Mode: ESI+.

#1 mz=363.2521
116.913 [6] | 149.023 [100] (C8H5O3+) | 171.024 [7] | 179.814 [7] | 203.208 [6] | 270.165 [6] | 271.037 [6] | 353.900 [7]
[M+H]+ of C22H34O4; a weak lead is Diheptyl phthalate, CCCCCCCOC(=O)c1ccccc1C(=O)OCCCCCCC or something close to it. Likely class: Benzene and substituted derivatives. Confidence 0.69. tR 2.0 min.
Chance of each structure for C22H34O4 [M+H]+: Diheptyl phthalate, CCCCCCCOC(=O)c1ccccc1C(=O)OCCCCCCC (0.35); Diisoheptyl phthalate, CC(C)CCCCOC(=O)c1ccccc1C(=O)OCCCCC(C)C (0.06); something else (0.59)

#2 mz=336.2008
95.085 [19] (C7H11+) | 97.065 [62] (C6H9O+) | 99.044 [28] (C5H7O2+) | 101.060 [40] (C5H9O2+) | 104.106 [9] (C5H14NO+) | 106.891 [9] | 109.064 [10] (C7H9O+) | 109.101 [11] (C8H13+) | 111.080 [22] (C7H11O+) | 113.059 [15] (C6H9O2+) | 115.075 [35] (C6H11O2+) | 121.088 [13] (C8H11N+•) | 121.101 [9] (C9H13+) | 123.080 [42] (C8H11O+) | 131.070 [47] (C6H11O3+) | 137.096 [16] (C9H13O+ (C6H17NO6 lost)) | 138.091 [22] (C8H12NO+ (C7H18O6 lost)) | 141.090 [19] (C8H13O2+ (C7H17NO5 lost)) | 144.102 [13] (C7H14NO2+ (C8H16O5 lost)) | 152.069 [12] (C8H10NO2+ (C7H20O5 lost)) | 157.087 [12] | 160.110 [10] | 161.119 [19] (C11H15N+•) | 162.127 [37] (C11H16N+ (C4H14O7 lost)) | 164.106 [57] (C10H14NO+ (C5H16O6 lost)) | 169.085 [28] (C9H13O3+ (C6H17NO4 lost)) | 178.121 [16] | 179.106 [10] (C11H15O2+ (C4H15NO5 lost)) | 204.138 [49] (C13H18NO+ (C2H12O6 lost)) | 218.154 [37] (C14H20NO+ (CH10O6 lost)) | 222.148 [74] (C13H20NO2+ (C2H10O5 lost)) | 301.286 [17] | 318.168 [38] | 318.206 [100] | 318.237 [47] | 319.298 [33]
Tentative composition C15H30NO7+. Another ion of the same compound would help confirm this. Confidence 0.84. tR 3.0 min.

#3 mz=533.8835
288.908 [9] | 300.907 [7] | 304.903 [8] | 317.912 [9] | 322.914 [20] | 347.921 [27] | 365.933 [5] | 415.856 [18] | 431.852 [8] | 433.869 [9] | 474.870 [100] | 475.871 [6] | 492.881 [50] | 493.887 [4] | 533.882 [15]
Reads as inorganic or metal-containing ion. Confidence 0.80. tR 0.2 min.

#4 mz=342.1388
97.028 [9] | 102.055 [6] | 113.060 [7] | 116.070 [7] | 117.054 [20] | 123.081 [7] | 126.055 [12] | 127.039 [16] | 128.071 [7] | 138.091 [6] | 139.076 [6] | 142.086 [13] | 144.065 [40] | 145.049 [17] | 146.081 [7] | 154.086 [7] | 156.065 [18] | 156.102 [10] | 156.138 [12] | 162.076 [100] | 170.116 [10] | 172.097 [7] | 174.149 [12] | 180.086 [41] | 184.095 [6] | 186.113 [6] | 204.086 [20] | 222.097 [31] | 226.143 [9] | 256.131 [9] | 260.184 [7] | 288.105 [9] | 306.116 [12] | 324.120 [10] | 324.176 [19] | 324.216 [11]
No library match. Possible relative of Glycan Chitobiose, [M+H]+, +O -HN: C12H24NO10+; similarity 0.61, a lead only. Ranked ion formulas (unconfirmed): C12H24NO10+ 0.65. Under C12H24NO10+: fragment formulas: 306.116 C12H20NO8+, 222.097 C8H16NO6+, 204.086 C8H14NO5+, 186.113 C9H16NO3+, 180.086 C6H14NO5+, 174.149 C9H20NO2+, 172.097 C8H14NO3+, 162.076 C6H12NO4+, 156.138 C9H18NO+, 156.102 C8H14NO2+, 156.065 C7H10NO3+, 154.086 C8H12NO2+, 145.049 C6H9O4+, 139.076 C8H11O2+, 127.039 C6H7O3+, 123.081 C8H11O+, 117.054 C5H9O3+, 113.060 C6H9O2+, 97.028 C5H5O2+. Losses from the precursor: C6H10O5 to 180.086, C6H12O6 to 162.076. tR 2.6 min.

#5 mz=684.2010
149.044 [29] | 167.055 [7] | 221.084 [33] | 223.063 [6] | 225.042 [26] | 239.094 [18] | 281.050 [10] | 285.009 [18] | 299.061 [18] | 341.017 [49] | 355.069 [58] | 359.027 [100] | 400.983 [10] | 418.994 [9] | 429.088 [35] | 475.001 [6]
Reads as siloxane background ion. Confidence 0.95. tR 1.2 min.

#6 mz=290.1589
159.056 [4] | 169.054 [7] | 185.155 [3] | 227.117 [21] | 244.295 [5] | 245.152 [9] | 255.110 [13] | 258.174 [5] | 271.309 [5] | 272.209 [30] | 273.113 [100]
The ion is C13H24NO6+. A better scan would help confirm this. Much of the strong signal is not assigned to this ion. tR 2.7 min.

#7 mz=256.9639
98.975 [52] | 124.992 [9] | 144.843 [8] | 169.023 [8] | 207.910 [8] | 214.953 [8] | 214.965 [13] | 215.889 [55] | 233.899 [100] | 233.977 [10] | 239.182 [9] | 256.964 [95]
Reads as inorganic or metal-containing ion. Confidence 0.80. tR 0.2 min.

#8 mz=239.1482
95.085 [6] (C7H11+ (C3H12O6 lost)) | 109.065 [5] (C7H9O+ (C3H14O5 lost)) | 109.101 [5] (C8H13+ (C2H10O6 lost)) | 111.044 [4] | 121.101 [4] | 123.080 [8] (C8H11O+ (C2H12O5 lost)) | 133.085 [100] (C6H13O3+ (*CCOCCOCCO)) | 135.116 [4] | 137.096 [5] (C9H13O+ (CH10O5 lost)) | 151.096 [7] (C6H15O4+ (*OCCOCCOCCO)) | 151.111 [3] | 151.148 [4] | 175.111 [3] | 177.112 [8] (C8H17O4+ (*CCOCCOCCOCCO)) | 179.106 [4] | 179.143 [9] | 181.085 [6] | 193.122 [5] | 195.122 [6] (C8H19O5+ (C2H4O lost)) | 203.106 [3] | 221.116 [6] | 221.151 [3]
Likely pentaethylene glycol, OCCOCCOCCOCCOCCO (C10H22O6, [M+H]+). Likely class: Organooxygen compounds. Confidence 0.86. tR 3.0 min.
Chance of each structure for C10H22O6 [M+H]+: pentaethylene glycol, OCCOCCOCCOCCOCCO (0.86); something else (0.14)

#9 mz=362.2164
95.085 [8] (C7H11+) | 97.065 [63] (C6H9O+) | 99.044 [100] (C5H7O2+) | 99.079 [7] | 101.059 [23] (C5H9O2+) | 103.039 [10] (C4H7O3+) | 109.064 [11] (C7H9O+) | 109.101 [10] (C8H13+) | 111.080 [15] (C7H11O+) | 113.059 [45] (C6H9O2+) | 115.075 [27] (C6H11O2+) | 120.035 [6] | 123.041 [10] | 123.080 [37] (C8H11O+) | 125.059 [10] (C7H9O2+) | 127.074 [9] (C7H11O2+) | 133.085 [26] (C6H13O3+) | 137.057 [8] | 137.096 [9] (C9H13O+) | 155.067 [18] | 156.070 [10] | 157.086 [11] (C8H13O3+) | 169.084 [12] | 190.106 [8] | 198.084 [6] | 201.076 [11] (C9H13O5+ (C8H19NO2 lost)) | 230.107 [10] | 230.988 [6] | 242.076 [10] | 255.118 [12] | 256.120 [13] | 273.143 [10] | 286.127 [9] | 287.148 [11] (C14H23O6+ (C3H9NO lost)) | 299.772 [7] | 301.139 [12]
Tentative composition C17H32NO7+. Confidence 0.61. tR 3.1 min.
Chance of each structure for C17H28O7 [M+NH4]+: [6-oxo-6-(2-prop-2-enoyloxyethoxy)hexyl] 6-hydroxyhexanoate, C=CC(=O)OCCOC(=O)CCCCCOC(=O)CCCCCO (0.31); Monic acid A, CC(=CC(=O)O)CC1OCC(CC2OC2C(C)C(C)O)C(O)C1O (0.08); something else (0.61)

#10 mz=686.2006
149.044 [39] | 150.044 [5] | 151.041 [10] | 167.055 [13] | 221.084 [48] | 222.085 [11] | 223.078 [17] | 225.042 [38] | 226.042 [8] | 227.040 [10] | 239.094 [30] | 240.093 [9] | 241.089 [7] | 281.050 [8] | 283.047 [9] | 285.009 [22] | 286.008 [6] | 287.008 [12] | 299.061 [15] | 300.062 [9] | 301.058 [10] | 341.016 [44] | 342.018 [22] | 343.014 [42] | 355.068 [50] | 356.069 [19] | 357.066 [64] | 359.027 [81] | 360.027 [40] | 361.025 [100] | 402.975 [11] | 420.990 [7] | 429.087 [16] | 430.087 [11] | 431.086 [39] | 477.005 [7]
Reads as siloxane background ion. Confidence 0.95. tR 1.5 min.

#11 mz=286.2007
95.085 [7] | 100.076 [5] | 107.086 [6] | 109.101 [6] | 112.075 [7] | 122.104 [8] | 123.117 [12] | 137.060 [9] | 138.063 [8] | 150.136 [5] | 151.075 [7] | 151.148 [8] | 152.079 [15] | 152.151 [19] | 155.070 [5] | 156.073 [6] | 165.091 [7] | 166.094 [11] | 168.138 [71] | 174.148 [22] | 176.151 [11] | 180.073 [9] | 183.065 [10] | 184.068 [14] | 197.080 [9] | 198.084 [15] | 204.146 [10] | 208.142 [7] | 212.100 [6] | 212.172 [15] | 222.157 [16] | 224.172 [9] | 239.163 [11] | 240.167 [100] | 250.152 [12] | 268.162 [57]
Tentative composition C15H28NO4+. A better scan would help confirm this. Much of the strong signal is not assigned to this ion. tR 2.8 min.

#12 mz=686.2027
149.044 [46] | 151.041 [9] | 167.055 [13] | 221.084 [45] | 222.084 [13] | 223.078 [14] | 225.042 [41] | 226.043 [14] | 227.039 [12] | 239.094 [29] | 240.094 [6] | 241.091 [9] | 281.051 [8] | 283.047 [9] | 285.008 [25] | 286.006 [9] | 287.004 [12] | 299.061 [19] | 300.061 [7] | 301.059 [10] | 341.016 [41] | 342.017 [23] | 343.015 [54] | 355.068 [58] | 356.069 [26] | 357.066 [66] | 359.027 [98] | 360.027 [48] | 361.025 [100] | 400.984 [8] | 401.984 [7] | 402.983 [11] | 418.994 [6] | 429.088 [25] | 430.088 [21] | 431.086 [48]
Reads as siloxane background ion. Confidence 0.95. tR 0.4 min.

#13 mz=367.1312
114.016 [3] | 160.039 [100] (C9H6NO2+) | 208.047 [19] (C9H8N2O4+•) | 232.042 [6] (C12H10NO2S+ (C5H13NO3 lost)) | 335.090 [18]
[M+H]+ of C17H22N2O5S; best candidate, uncertain: COC(=O)C(NC(=O)Cc1ccccc1)C1NC(C(=O)O)C(C)(C)S1. A better scan would help confirm this. Confidence 0.67. tR 2.6 min.
Chance of each structure for C17H22N2O5S [M+H]+: COC(=O)C(NC(=O)Cc1ccccc1)C1NC(C(=O)O)C(C)(C)S1 (0.67); something else (0.33)

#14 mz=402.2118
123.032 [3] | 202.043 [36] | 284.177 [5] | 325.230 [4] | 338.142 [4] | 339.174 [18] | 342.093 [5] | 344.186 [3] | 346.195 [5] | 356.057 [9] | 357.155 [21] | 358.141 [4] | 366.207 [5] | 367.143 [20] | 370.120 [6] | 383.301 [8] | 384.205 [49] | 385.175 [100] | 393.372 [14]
The ion is C19H32NO8+. A better scan would help confirm this. tR 2.7 min.

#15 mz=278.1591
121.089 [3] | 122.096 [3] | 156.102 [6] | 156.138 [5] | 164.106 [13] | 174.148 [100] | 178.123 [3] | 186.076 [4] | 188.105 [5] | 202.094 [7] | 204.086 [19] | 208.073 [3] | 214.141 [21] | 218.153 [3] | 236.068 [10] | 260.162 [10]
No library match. Ranked ion formulas (unconfirmed): C12H24NO6+ 0.43. Small ions: 156.102 C8H14NO2+. tR 3.1 min.

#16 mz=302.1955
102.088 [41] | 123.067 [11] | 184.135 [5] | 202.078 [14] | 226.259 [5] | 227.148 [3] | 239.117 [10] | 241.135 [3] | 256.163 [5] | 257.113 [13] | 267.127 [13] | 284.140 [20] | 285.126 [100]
The ion is C15H28NO5+. A better scan would help confirm this. Much of the strong signal is not assigned to this ion. tR 2.8 min.

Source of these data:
Sample origin: Homo sapiens
MS platform: LTQ Orbitrap Velos
Preparation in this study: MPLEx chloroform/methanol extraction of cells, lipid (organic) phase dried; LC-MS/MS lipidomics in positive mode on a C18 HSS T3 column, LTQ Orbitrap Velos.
Material: primary lung fibroblasts
Method: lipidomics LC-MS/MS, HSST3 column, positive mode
Treatment: mock infection (control)
Time: 24 h
Dataset: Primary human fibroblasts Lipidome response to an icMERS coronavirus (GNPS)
